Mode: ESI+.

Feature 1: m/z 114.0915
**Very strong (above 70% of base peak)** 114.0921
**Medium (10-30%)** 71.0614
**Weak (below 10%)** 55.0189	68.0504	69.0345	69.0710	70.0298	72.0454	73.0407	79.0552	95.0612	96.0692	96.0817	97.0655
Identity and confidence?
Low-mass fragments fit 97.0655 C6H9O+, 96.0817 C6H10N+, 72.0454 C3H6NO+, 69.0345 C4H5O+, 68.0504 C4H6N+. Elutes at 307 s.

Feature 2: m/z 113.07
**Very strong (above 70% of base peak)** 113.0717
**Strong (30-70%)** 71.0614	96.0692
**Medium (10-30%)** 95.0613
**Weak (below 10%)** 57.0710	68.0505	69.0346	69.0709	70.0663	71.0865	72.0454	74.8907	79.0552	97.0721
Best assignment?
Low-mass fragments fit 95.0613 C5H7N2+, 71.0614 C3H7N2+, 69.0709 C5H9+, 68.0505 C4H6N+. Elutes at 307 s.

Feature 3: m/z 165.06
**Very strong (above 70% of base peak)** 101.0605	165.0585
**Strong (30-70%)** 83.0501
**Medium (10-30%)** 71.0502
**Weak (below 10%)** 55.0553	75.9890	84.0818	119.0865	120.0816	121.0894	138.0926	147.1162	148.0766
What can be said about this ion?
Low-mass fragments fit 101.0605 C5H9O2+. Elutes at 308 s.

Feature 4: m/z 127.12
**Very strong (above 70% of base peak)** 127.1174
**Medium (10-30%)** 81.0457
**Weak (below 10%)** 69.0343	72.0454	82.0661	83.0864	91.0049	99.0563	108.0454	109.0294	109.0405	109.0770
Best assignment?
No confident match or formula. Elutes at 309 s.

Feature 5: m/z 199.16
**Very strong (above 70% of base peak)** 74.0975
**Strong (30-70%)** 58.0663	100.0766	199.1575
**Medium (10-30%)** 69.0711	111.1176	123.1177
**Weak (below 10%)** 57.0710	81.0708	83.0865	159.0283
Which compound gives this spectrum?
Unassigned. Elutes at 310 s.

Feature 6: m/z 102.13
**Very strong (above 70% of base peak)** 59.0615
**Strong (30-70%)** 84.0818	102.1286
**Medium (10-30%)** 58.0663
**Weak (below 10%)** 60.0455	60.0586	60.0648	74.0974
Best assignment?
Low-mass fragments fit 74.0974 C4H12N+. Elutes at 313 s.

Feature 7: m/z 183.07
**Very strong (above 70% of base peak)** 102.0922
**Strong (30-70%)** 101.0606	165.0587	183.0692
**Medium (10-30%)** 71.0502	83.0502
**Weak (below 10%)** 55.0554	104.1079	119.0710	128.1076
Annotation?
Low-mass fragments fit 119.0710 C5H11O3+. Elutes at 313 s.

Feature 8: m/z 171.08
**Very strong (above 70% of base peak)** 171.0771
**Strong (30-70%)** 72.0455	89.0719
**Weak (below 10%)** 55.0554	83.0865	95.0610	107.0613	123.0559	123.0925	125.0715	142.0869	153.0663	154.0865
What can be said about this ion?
Low-mass fragments fit 83.0865 C6H11+. Elutes at 314 s.

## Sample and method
Sample origin: Microbacterium_sp
Acquired on: Q Exactive
Preparation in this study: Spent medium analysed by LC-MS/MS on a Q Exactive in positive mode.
Method: Q Exactive, positive mode, LC-MS/MS
Treatment: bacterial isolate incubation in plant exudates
Material: spent medium
Strain: URHA0036
Title: Avena isolates exudates uptake
